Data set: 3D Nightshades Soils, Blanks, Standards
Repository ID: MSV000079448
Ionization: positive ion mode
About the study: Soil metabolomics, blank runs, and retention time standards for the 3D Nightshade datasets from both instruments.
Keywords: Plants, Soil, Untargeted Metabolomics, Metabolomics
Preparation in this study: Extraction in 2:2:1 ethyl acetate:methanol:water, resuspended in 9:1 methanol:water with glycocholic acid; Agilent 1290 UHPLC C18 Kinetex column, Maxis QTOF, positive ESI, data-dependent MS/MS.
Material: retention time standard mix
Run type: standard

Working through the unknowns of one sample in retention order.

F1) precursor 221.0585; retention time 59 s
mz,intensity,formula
221.0584,58,precursor
187.0926,10,
186.0899,100,
185.0815,49,C10H9N4+ loss of HCl
109.0716,5,
108.0682,24,
107.0605,5,C6H7N2+
-> Likely formula C10H9ClN4 ([M+H]+, ion C10H10ClN4+). This scan alone may not settle the call.
Chance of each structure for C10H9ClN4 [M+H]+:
- 4-N-(6-chloropyridazin-3-yl)benzene-1,4-diamine, Nc1ccc(Nc2ccc(Cl)nn2)cc1, p=26%
- 4-N-(5-chloropyrimidin-2-yl)benzene-1,4-diamine, Nc1ccc(Nc2ncc(Cl)cn2)cc1, p=4%
- Nc1ccc(Nc2nccc(Cl)n2)cc1 (in silico), p=3%
- not listed, p=67%

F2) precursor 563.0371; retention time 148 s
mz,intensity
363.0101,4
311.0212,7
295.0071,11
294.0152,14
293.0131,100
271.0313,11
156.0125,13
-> Candidate ion formulas, none certain: C27H16O12P+, score 0.08.

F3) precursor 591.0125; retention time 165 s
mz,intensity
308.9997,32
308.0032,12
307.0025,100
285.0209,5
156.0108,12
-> The ion is C20H18Cl2N8NaO4S2+.

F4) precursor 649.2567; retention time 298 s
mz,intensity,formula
491.1808,5,
490.6818,15,
490.1814,32,
489.6801,34,
343.1207,10,
342.1188,63,
338.1271,13,
337.1260,99,
336.7250,13,
336.1272,100,
334.1158,12,
333.1137,72,C21H17O4+
328.1028,14,
319.0974,12,C20H15O4+
314.0858,4,
308.0897,5,
268.0974,10,C16H14NO3+
-> Best ion formula, uncertain: C36H38N2NaO8+. This scan alone may not settle the call.
Chance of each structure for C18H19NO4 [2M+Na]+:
- Coumarin 314, CCOC(=O)c1cc2cc3c4c(c2oc1=O)CCCN4CCC3, p=30%
- not listed, p=70%

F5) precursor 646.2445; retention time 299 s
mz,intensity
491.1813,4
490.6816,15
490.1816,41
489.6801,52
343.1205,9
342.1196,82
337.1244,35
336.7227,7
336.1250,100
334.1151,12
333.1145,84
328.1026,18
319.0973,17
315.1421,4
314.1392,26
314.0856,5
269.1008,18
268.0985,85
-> Candidate ion formulas, none certain: C39H36NO8+, score 0.12.

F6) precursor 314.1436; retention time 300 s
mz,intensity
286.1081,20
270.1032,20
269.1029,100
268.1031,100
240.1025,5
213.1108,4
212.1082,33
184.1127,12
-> Probably not a sample metabolite as such: calcium adduct ion, CaC17H24NO2+.

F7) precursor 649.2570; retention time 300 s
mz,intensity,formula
491.1816,4,
490.6814,17,
490.1813,33,
489.6799,35,
343.1205,10,
342.1189,67,
338.1272,13,
337.1260,97,
336.7248,13,
336.1270,100,
334.1153,11,
333.1138,74,C21H17O4+
328.1027,15,
319.0974,13,C20H15O4+
308.0897,6,
268.0976,8,C16H14NO3+
-> Best ion formula, uncertain: C36H38N2NaO8+. This scan alone may not settle the call.

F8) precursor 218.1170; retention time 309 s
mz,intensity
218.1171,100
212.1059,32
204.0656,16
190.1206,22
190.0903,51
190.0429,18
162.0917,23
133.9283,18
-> The ion is C13H16NO2+. This scan alone may not settle the call.
